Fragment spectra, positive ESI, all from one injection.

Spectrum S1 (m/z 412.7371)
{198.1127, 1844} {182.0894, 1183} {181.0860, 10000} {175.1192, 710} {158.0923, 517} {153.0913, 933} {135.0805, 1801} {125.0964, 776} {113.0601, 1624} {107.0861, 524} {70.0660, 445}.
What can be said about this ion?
Small ions: 158.0923 C6H12N3O2+, 125.0964 C8H13O+, 113.0601 C6H9O2+, 107.0861 C8H11+. Retention time: 620 s.

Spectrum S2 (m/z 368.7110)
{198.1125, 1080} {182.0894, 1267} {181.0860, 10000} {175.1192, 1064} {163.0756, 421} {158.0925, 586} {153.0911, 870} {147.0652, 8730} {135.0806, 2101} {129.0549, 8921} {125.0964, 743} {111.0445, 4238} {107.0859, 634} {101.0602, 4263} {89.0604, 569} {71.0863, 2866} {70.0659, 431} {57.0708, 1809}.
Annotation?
Small ions: 158.0925 C6H12N3O2+, 129.0549 C6H9O3+, 125.0964 C8H13O+, 111.0445 C6H7O2+, 107.0859 C8H11+, 101.0602 C5H9O2+, 89.0604 C4H9O2+, 71.0863 C5H11+, 57.0708 C4H9+. Retention time: 628 s.

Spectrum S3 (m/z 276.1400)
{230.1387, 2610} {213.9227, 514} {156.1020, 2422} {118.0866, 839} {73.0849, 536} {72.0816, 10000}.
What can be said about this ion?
Small ions: 118.0866 C5H12NO2+, 72.0816 C4H10N+. Retention time: 640 s.

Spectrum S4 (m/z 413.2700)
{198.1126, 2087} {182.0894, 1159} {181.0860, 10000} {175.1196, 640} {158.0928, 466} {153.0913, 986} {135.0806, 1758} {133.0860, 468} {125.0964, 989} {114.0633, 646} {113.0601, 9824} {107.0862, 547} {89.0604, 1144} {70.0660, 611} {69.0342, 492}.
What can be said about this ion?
Small ions: 135.0806 C9H11O+, 125.0964 C8H13O+, 113.0601 C6H9O2+, 107.0862 C8H11+, 89.0604 C4H9O2+, 70.0660 C4H8N+. Retention time: 618 s.

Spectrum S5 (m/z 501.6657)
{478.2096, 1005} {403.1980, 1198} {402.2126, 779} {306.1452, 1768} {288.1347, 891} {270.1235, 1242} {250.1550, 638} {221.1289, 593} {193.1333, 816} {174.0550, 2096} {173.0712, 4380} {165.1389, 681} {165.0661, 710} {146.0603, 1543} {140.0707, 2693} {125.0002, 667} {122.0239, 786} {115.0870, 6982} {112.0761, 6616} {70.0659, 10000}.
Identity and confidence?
Small ions: 165.1389 C10H17N2+, 115.0870 C5H11N2O+, 112.0761 C6H10NO+, 70.0659 C4H8N+. Possible markers: 70.0659 (proline immonium). Retention time: 640 s.

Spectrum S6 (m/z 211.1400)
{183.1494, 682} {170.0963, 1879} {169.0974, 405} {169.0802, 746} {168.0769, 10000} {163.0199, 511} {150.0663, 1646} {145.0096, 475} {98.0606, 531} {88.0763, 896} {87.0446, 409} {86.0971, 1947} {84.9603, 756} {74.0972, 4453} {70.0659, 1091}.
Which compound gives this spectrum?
Not annotated. Retention time: 638 s.

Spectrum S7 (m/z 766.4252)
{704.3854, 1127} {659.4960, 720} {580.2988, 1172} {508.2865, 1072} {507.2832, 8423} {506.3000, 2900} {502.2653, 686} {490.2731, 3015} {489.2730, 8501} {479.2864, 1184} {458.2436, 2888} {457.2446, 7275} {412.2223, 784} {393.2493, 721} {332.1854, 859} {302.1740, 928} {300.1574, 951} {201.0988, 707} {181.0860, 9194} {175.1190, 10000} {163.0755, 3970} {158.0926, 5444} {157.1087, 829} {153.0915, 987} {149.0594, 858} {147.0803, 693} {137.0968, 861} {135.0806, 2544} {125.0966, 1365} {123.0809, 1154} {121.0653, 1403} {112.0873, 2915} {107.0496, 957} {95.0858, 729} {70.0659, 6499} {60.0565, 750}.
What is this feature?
Small ions: 158.0926 C6H12N3O2+, 157.1087 C6H13N4O+, 137.0968 C9H13O+, 135.0806 C9H11O+, 125.0966 C8H13O+, 123.0809 C8H11O+, 121.0653 C8H9O+, 112.0873 C5H10N3+, 107.0496 C7H7O+, 95.0858 C7H11+, 70.0659 C4H8N+. Possible markers: 70.0659 (proline immonium). Retention time: 640 s.

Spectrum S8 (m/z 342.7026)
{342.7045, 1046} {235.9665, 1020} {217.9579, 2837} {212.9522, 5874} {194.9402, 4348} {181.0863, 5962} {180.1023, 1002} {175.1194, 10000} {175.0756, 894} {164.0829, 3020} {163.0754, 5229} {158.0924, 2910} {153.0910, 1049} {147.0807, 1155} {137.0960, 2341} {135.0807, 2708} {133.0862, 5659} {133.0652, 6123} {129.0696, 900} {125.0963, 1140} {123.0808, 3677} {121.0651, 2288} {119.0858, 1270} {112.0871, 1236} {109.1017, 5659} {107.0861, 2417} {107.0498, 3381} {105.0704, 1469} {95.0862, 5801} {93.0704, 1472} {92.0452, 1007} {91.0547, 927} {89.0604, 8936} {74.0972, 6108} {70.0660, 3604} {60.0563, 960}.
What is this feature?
Small ions: 135.0807 C9H11O+, 133.0862 C6H13O3+, 125.0963 C8H13O+, 123.0808 C8H11O+, 121.0651 C8H9O+, 119.0858 C9H11+, 112.0871 C5H10N3+, 109.1017 C8H13+, 107.0861 C8H11+, 107.0498 C7H7O+, 105.0704 C8H9+, 95.0862 C7H11+, 93.0704 C7H9+, 91.0547 C7H7+, 89.0604 C4H9O2+, 74.0972 C4H12N+, 70.0660 C4H8N+. Possible markers: 133.0862 (polyethylene glycol unit), 89.0604 (polyethylene glycol unit), 70.0660 (proline immonium). Retention time: 617 s.

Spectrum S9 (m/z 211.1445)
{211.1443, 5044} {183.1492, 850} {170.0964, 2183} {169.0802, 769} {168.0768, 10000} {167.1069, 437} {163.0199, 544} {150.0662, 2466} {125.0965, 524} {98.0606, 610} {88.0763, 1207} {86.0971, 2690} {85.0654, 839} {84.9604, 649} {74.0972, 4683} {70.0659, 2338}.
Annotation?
Likely formula C11H18N2O2 ([M+H]+, ion C11H19N2O2+). Retention time: 630 s.

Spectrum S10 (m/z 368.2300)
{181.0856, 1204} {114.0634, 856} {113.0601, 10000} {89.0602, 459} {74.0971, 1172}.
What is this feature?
Ranked ion formulas (unconfirmed): C16H34NO8+, score 0.09. Small ions: 113.0601 C6H9O2+, 74.0971 C4H12N+. Retention time: 614 s.

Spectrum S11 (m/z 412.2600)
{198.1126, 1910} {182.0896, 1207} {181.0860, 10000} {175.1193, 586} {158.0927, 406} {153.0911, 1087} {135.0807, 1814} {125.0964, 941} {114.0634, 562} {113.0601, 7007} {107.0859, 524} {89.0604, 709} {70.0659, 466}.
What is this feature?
Ranked ion formulas (unconfirmed): C24H34N3O3+, score 0.69. If right, neutral C24H33N3O3, [M+H]+. Assuming C24H34N3O3+: peaks explained: 198.1126 C10H16NO3+, 181.0860 C10H13O3+, 158.0927 C6H12N3O2+, 153.0911 C9H13O2+, 135.0807 C9H11O+, 125.0964 C8H13O+, 113.0601 C6H9O2+, 107.0859 C8H11+, 70.0659 C4H8N+. Retention time: 618 s.

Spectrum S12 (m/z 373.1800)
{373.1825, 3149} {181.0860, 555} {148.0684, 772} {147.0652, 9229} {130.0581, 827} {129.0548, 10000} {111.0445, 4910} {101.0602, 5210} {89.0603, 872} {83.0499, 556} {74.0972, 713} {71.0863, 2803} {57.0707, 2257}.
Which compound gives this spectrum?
Ranked ion formulas (unconfirmed): C17H29N2O5S+, score 0.34. Small ions: 129.0548 C6H9O3+, 111.0445 C6H7O2+, 101.0602 C5H9O2+, 89.0603 C4H9O2+, 83.0499 C5H7O+, 74.0972 C4H12N+, 71.0863 C5H11+, 57.0707 C4H9+. Retention time: 614 s.

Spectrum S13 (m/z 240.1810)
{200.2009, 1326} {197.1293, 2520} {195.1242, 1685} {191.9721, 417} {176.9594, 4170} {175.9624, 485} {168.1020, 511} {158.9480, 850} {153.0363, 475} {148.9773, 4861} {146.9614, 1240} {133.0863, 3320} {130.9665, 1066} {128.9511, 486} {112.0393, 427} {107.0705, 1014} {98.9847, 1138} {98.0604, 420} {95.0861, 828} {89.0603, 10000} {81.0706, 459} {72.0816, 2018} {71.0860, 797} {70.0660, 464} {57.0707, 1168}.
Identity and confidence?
Tentative composition C10H26NO5+. Much of the strong signal is not assigned to this ion. Retention time: 635 s.

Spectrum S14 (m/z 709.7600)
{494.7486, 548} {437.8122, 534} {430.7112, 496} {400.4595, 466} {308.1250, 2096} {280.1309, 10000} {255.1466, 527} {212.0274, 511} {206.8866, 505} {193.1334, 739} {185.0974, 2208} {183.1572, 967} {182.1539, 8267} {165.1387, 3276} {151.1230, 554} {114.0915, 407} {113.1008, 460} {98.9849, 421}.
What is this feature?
Small ions: 165.1387 C10H17N2+, 151.1230 C9H15N2+. Retention time: 614 s.

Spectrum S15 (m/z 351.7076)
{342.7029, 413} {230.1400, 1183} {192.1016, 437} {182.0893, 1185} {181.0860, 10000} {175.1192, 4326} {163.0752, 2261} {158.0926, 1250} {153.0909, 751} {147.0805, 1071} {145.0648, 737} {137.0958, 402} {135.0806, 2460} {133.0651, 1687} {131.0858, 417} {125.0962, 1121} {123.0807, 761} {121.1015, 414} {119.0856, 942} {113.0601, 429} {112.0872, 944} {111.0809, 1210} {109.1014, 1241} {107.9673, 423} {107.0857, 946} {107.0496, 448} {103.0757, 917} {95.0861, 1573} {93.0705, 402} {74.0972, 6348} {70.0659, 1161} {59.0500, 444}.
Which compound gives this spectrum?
Small ions: 123.0807 C8H11O+, 119.0856 C9H11+, 112.0872 C5H10N3+, 111.0809 C7H11O+, 109.1014 C8H13+, 107.0857 C8H11+, 103.0757 C5H11O2+, 95.0861 C7H11+, 74.0972 C4H12N+, 70.0659 C4H8N+. Retention time: 630 s.

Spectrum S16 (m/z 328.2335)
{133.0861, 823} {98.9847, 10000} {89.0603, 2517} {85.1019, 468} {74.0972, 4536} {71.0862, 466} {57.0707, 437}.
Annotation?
Tentative composition C14H34NO7+. Much of the strong signal is not assigned to this ion. Retention time: 624 s.

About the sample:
Organism or sample type: Theonella swinhoei
MS platform: Q Exactive
Study design: Extracts of whole Theonella swinhoei (yellow chemotype) sponge were compared with two Entotheonella-enriched cell fractions obtained by differential centrifugation. The aim is to link the sponge's polyketides and modified peptides to the Entotheonella symbiont.
Material: whole sponge
Strain: yellow chemotype
Data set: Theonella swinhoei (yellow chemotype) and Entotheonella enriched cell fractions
